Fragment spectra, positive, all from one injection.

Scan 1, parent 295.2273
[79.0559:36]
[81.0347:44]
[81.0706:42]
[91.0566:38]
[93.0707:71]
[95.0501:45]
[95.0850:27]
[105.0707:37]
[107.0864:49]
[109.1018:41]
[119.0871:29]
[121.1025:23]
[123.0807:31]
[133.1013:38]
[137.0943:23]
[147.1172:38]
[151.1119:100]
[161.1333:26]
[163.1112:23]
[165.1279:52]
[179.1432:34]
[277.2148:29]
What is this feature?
Tentatively the lipid FA 18:3;O (C18H30O3, [M+H]+). Confidence 0.70. Retention time: 6.7 min.
Annotated peaks: 179.1432: C12H19O+ | 165.1279: C11H17O+ | 161.1333: C12H17+ | 151.1119: C10H15O+ | 147.1172: C11H15+ | 133.1013: C10H13+ | 123.0807: C8H11O+ | 121.1025: C9H13+ | 119.0871: C9H11+ | 109.1018: C8H13+ | 107.0864: C8H11+ | 105.0707: C8H9+ | 95.0850: C7H11+ | 95.0501: C6H7O+ | 93.0707: C7H9+ | 81.0706: C6H9+ | 81.0347: C5H5O+

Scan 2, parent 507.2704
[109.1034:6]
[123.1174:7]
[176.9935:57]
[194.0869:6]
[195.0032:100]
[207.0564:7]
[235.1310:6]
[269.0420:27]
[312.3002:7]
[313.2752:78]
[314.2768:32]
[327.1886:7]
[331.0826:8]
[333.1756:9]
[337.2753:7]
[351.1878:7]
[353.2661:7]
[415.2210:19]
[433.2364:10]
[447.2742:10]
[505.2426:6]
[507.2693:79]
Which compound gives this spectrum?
Probably LPG 16:0, C22H45O9P, as [M+Na]+. Confidence 0.88. Retention time: 6.7 min.
Annotated peaks: 507.2693: C22H45NaO9P+ precursor | 447.2742: C19H44O9P+ (C3HNa lost) | 353.2661: C19H38NaO4+ | 337.2753: C21H37O3+ | 313.2752: C19H37O3+ | 195.0032: C3H9NaO6P+ | 176.9935: C3H7NaO5P+ | 123.1174: C9H15+

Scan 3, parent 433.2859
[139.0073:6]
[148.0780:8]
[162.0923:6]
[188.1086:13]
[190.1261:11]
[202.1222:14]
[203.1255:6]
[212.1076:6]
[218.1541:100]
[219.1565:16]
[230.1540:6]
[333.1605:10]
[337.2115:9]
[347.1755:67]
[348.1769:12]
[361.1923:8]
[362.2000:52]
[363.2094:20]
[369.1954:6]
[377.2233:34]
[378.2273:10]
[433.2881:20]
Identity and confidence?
Ion formula probably C28H37N2O2+. Confidence 0.70. Retention time: 6.8 min.
Annotated peaks: 433.2881: C28H37N2O2+ precursor | 377.2233: C24H29N2O2+ (C4H8 lost) | 363.2094: C23H27N2O2+ (C5H10 lost) | 362.2000: C23H26N2O2+• | 361.1923: C23H25N2O2+ (C5H12 lost) | 347.1755: C22H23N2O2+ (C6H14 lost) | 333.1605: C21H21N2O2+ | 230.1540: C15H20NO+ | 218.1541: C14H20NO+ | 212.1076: C14H14NO+ | 188.1086: C12H14NO+ | 162.0923: C10H12NO+

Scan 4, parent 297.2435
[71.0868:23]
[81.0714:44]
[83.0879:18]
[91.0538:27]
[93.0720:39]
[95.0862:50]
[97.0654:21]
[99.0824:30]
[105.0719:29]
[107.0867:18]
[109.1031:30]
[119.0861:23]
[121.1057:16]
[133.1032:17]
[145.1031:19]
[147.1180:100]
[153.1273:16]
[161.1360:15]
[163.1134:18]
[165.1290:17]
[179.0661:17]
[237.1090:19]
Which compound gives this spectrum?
Fragments with one fitting formula: 165.1290 C11H17O+, 107.0867 C8H11+, 95.0862 C7H11+, 91.0538 C7H7+, 71.0868 C5H11+. Commonly read as 91.0538 (benzyl or tropylium), though other structures fit. No confident formula. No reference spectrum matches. Retention time: 6.9 min.

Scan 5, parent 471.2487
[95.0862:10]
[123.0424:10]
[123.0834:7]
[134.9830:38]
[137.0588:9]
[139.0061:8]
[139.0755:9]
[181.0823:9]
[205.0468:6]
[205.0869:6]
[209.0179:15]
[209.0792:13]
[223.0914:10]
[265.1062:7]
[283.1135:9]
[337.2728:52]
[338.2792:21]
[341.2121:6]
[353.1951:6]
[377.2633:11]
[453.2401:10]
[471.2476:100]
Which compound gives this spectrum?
[M+Na]+ of C22H41O7P; a weak lead is CCCCCC=CCC=CCCCCCCCC(=O)OCC(O)COP(=O)(O)OC or something close to it. Likely class: Glycerophospholipids. Another ion of the same compound would help confirm this. Confidence 0.52. Retention time: 7.0 min.
Annotated peaks: 471.2476: C22H41NaO7P+ precursor | 453.2401: C22H39NaO6P+ (H2O lost) | 337.2728: C19H38NaO3+ | 209.0792: C9H14NaO4+ | 205.0869: C12H13O3+ | 139.0755: C8H11O2+ | 137.0588: C6H10NaO2+ | 134.9830: CH5NaO4P+ | 123.0424: C5H8NaO2+ | 95.0862: C7H11+

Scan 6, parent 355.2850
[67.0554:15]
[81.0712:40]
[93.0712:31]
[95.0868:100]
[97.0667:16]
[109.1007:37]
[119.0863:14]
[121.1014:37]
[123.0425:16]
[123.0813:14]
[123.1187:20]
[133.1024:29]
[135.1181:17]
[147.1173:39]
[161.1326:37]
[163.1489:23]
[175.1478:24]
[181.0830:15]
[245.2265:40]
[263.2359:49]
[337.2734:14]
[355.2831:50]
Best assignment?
Fragments with one fitting formula: 163.1489 C12H19+, 147.1173 C11H15+, 135.1181 C10H15+, 133.1024 C10H13+, 123.0813 C8H11O+, 121.1014 C9H13+, 119.0863 C9H11+, 95.0868 C7H11+, 93.0712 C7H9+, 81.0712 C6H9+, 67.0554 C5H7+. No confident formula. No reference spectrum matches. Retention time: 7.5 min.

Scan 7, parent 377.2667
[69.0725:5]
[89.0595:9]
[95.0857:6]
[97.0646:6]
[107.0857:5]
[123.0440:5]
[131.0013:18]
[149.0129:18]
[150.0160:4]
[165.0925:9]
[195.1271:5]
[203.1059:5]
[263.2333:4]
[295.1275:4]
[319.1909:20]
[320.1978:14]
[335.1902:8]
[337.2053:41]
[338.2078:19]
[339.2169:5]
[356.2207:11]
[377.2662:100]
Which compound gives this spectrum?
Ion formula probably C21H38NaO4+. Retention time: 7.5 min.

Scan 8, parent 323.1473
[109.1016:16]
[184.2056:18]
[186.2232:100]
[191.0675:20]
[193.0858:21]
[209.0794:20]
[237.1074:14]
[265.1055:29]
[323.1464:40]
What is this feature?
Ion formula probably C15H24NaO6+. This spectrum alone may not be enough to confirm it. Retention time: 7.7 min.

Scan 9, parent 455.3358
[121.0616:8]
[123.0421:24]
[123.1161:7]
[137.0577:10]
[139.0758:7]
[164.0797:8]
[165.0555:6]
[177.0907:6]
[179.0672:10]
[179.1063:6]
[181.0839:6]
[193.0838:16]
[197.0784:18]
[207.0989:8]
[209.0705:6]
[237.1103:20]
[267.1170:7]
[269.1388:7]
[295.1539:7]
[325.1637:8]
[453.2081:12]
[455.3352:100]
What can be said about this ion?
Ion formula probably C24H48NaO6+. Confidence 0.68. Retention time: 8.2 min.
Annotated peaks: 455.3352: C24H48NaO6+ precursor | 269.1388: C12H22NaO5+ | 197.0784: C8H14NaO4+ | 181.0839: C8H14NaO3+ | 179.1063: C9H16NaO2+ | 139.0758: C8H11O2+ | 137.0577: C6H10NaO2+ | 123.0421: C5H8NaO2+

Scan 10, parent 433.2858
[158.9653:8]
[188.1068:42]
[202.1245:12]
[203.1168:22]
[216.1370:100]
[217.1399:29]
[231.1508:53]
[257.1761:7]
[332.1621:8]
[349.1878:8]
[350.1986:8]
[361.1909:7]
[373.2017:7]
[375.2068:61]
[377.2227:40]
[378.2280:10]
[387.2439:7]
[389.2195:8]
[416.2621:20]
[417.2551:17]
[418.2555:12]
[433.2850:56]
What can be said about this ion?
Precursor loses NH3 to 416.2621, C4H8 to 377.2227. Ranked ion formulas (unconfirmed): C20H41N4O4S+ (score 0.33, explains 71%). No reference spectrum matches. Retention time: 8.6 min.

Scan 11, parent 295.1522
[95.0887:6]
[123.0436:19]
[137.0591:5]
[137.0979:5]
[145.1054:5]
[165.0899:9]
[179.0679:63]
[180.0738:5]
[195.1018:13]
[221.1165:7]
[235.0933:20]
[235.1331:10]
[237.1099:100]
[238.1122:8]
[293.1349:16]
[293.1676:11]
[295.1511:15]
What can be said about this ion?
Ion formula probably C14H24NaO5+. Another ion of the same compound would help confirm this. Confidence 0.70. Retention time: 8.8 min.
Annotated peaks: 295.1511: C14H24NaO5+ precursor | 237.1099: C11H18NaO4+ (C3H6O lost) | 221.1165: C11H18NaO3+ (C3H6O2 lost) | 195.1018: C11H15O3+ | 179.0679: C8H12NaO3+ | 165.0899: C8H14NaO2+

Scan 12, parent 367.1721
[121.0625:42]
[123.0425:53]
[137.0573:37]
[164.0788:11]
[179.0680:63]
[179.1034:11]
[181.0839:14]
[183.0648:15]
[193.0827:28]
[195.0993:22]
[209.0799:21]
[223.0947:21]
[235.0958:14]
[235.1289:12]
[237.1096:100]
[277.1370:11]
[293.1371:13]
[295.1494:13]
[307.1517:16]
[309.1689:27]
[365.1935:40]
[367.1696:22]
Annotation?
Likely formula C17H28O7 ([M+Na]+, ion C17H28NaO7+). A better scan would help confirm this. Confidence 0.74. Retention time: 11.5 min.
Annotated peaks: 309.1689: C15H26NaO5+ (C2H2O2 lost) | 307.1517: C15H24NaO5+ (C2H4O2 lost) | 293.1371: C14H22NaO5+ (C3H6O2 lost) | 237.1096: C11H18NaO4+ | 235.0958: C11H16NaO4+ | 223.0947: C10H16NaO4+ | 209.0799: C9H14NaO4+ | 195.0993: C9H16NaO3+ | 183.0648: C7H12NaO4+ | 181.0839: C8H14NaO3+ | 179.0680: C8H12NaO3+ | 137.0573: C6H10NaO2+ | 123.0425: C5H8NaO2+ | 121.0625: C6H10NaO+

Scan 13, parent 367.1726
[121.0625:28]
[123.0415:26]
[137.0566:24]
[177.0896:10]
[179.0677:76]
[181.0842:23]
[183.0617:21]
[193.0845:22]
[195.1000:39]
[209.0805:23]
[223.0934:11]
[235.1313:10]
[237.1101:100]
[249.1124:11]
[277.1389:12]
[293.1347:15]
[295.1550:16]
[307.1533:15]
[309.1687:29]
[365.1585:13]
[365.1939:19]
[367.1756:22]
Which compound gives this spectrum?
Likely formula C17H28O7 ([M+Na]+, ion C17H28NaO7+). A better scan would help confirm this. Confidence 0.76. Retention time: 12.0 min.
Annotated peaks: 367.1756: C17H28NaO7+ precursor | 309.1687: C15H26NaO5+ (C2H2O2 lost) | 307.1533: C15H24NaO5+ (C2H4O2 lost) | 295.1550: C16H23O5+ (CH5NaO2 lost) | 237.1101: C11H18NaO4+ | 235.1313: C12H20NaO3+ | 209.0805: C9H14NaO4+ | 195.1000: C9H16NaO3+ | 193.0845: C9H14NaO3+ | 181.0842: C8H14NaO3+ | 177.0896: C9H14NaO2+ | 123.0415: C5H8NaO2+ | 121.0625: C6H10NaO+

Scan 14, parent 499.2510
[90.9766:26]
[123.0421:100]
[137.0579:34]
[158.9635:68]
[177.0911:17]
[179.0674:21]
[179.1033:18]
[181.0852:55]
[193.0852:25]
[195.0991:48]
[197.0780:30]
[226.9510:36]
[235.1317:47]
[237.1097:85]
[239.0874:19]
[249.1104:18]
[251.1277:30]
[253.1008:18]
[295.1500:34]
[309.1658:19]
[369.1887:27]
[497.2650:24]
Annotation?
Ion formula probably C23H40NaO10+. A better scan would help confirm this. Confidence 0.71. Retention time: 12.1 min.
Annotated peaks: 369.1887: C17H30NaO7+ | 249.1104: C12H18NaO4+ | 239.0874: C19H11+ | 237.1097: C11H18NaO4+ | 235.1317: C12H20NaO3+ | 195.0991: C9H16NaO3+ | 193.0852: C9H14NaO3+ | 181.0852: C8H14NaO3+ | 177.0911: C11H13O2+ | 137.0579: C6H10NaO2+ | 123.0421: C5H8NaO2+

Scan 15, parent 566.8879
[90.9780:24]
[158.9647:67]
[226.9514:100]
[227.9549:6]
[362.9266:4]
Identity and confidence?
Likely inorganic or metal-containing ion. Confidence 0.80. Retention time: 12.2 min.

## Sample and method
Sample origin: Ceratotherium simum simum
Acquired on: maXis
Study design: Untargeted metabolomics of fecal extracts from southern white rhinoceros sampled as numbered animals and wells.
Sample: method: C18 RP-UHPLC, positive mode, Bruker maXis Impact; extract: methanol; material: feces
Study: SD Zoo - TheWilds - Maxis
Keywords: Rhino, fecal
Accession: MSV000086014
